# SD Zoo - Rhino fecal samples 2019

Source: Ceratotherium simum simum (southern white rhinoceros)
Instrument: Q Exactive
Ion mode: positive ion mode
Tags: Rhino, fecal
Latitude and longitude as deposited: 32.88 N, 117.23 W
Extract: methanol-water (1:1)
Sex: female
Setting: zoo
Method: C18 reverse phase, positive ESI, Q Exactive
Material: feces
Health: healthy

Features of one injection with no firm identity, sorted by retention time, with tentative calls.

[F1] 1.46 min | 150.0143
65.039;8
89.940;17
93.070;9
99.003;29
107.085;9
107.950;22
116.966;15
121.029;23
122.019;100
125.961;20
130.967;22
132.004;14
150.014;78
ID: Neutral losses: H2O to 132.004, CO to 122.019.

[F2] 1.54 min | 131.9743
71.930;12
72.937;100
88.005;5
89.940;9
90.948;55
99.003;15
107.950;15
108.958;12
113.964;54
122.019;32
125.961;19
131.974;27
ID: Reads as inorganic or metal-containing ion.

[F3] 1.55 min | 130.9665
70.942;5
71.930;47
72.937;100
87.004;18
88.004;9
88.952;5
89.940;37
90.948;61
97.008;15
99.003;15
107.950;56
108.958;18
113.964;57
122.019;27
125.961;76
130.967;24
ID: Reads as iron adduct ion (FeC2H5NO2+).

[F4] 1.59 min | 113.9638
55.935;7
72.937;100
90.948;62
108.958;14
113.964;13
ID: Reads as iron adduct ion (FeC2H4NO+).

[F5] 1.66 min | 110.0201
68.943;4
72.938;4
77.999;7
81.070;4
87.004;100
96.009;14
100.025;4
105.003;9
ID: Reads as magnesium adduct ion (MgC2H4N3O+). A better scan would help confirm this.

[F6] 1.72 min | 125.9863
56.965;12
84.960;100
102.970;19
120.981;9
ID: Reads as calcium adduct ion (CaC3H4NO2+).

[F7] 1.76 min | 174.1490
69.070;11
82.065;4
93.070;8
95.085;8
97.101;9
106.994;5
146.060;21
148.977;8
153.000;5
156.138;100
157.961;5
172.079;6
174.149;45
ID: Tentatively 9-aminononanoic acid, NCCCCCCCCC(=O)O (C9H19NO2, [M+H]+).
Ranked candidates for C9H19NO2 [M+H]+: 9-aminononanoic acid, NCCCCCCCCC(=O)O: 64%; something else: 36%
Assigned peaks: m/z 69.070 C5H9+; m/z 82.065 C5H8N+; m/z 93.070 C7H9+; m/z 95.085 C7H11+; m/z 97.101 C7H13+; m/z 156.138 C9H18NO+; m/z 174.149 precursor

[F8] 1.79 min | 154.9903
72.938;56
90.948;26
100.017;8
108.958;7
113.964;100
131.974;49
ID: Reads as inorganic or metal-containing ion.

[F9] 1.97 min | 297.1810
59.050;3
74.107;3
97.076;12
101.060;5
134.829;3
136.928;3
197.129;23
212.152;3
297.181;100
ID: Likely formula C15H24N2O4 ([M+H]+, ion C15H25N2O4+). A better scan would help confirm this.
Assigned peaks: m/z 59.050 C3H7O+; m/z 97.076 C5H9N2+; m/z 101.060 C5H9O2+; m/z 197.129 C10H17N2O2+; m/z 297.181 precursor

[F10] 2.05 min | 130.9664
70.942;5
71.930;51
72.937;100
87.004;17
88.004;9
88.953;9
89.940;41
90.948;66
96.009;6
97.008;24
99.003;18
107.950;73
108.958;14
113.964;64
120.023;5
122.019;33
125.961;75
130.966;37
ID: Reads as inorganic or metal-containing ion.

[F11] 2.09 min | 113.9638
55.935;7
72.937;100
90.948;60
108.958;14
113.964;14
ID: Reads as iron adduct ion (FeC2H4NO+).

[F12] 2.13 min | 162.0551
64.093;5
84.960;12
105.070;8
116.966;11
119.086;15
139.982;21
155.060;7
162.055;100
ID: The ion is C9H8NO2+. A better scan would help confirm this.

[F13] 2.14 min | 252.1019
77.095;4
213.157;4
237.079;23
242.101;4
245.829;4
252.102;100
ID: Ion formula probably C16H14NO2+.
Ranked candidates for C16H13NO2 [M+H]+: 3-methoxy-2-phenylquinolin-8-ol, COc1cc2cccc(O)c2nc1-c1ccccc1: 6%; 4-Hydroxy-8-methoxy-2-phenylquinoline, COc1cccc2c(=O)cc(-c3ccccc3)[nH]c12: 4%; something else: 90%
Assigned peaks: m/z 237.079 C15H11NO2+•; m/z 252.102 precursor

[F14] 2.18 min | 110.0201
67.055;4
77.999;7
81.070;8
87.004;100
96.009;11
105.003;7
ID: Reads as magnesium adduct ion (MgC2H4N3O+). A better scan would help confirm this.

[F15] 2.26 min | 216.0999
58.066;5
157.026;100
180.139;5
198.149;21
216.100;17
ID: Ion formula probably C11H15NNaO2+.
Assigned peaks: m/z 58.066 C3H8N+; m/z 157.026 C8H6NaO2+; m/z 216.100 precursor

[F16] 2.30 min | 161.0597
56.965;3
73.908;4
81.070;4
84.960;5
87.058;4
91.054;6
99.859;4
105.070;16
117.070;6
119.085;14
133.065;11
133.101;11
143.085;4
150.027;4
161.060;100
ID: The ion is C10H9O2+.

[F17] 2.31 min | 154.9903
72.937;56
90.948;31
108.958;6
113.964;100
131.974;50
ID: Reads as inorganic or metal-containing ion.

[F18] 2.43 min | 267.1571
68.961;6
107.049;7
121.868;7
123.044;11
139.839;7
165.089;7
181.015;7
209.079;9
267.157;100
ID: Likely formula C13H24O4 ([M+Na]+, ion C13H24NaO4+).
Ranked candidates for C13H24O4 [M+Na]+: Brassylic acid, O=C(O)CCCCCCCCCCCC(=O)O: 21%; something else: 79%
Assigned peaks: m/z 107.049 C7H7O+; m/z 123.044 C7H7O2+; m/z 165.089 C8H14NaO2+; m/z 209.079 C9H14NaO4+; m/z 267.157 precursor

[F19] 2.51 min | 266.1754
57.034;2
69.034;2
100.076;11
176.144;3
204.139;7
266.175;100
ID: Likely formula C15H23NO3 ([M+H]+, ion C15H24NO3+).
Ranked candidates for C15H23NO3 [M+H]+: 1-(2,5-dimethylphenoxy)-3-morpholin-4-ylpropan-2-ol, Cc1ccc(C)c(OCC(O)CN2CCOCC2)c1: 7%; N-[2-[4-(2-methoxyethyl)-2-methylphenoxy]ethyl]propanamide, CCC(=O)NCCOc1ccc(CCOC)cc1C: 5%; something else: 88%
Assigned peaks: m/z 57.034 C3H5O+; m/z 69.034 C4H5O+; m/z 100.076 C5H10NO+; m/z 176.144 C12H18N+; m/z 204.139 C13H18NO+; m/z 266.175 precursor

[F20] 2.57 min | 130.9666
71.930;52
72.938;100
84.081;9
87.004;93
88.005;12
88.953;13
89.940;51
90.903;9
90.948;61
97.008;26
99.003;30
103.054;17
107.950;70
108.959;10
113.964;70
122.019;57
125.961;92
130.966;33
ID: Reads as iron adduct ion (FeC2H5NO2+).

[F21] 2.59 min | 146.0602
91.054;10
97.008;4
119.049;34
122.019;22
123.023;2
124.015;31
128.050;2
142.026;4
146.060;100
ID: The ion is C9H8NO+.

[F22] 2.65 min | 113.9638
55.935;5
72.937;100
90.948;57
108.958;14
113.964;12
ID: Reads as iron adduct ion (FeC2H4NO+).

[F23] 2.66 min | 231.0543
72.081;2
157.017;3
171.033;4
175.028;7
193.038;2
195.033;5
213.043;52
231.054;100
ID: Reads as metal adduct ion.

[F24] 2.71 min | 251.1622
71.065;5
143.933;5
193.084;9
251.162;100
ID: Ion formula probably C13H24NaO3+.

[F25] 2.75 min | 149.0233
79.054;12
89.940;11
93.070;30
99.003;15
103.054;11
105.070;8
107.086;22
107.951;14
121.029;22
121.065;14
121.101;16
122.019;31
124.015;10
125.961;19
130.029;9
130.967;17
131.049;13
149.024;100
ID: Ion formula probably C8H5O3+. Possibly formed in the source.
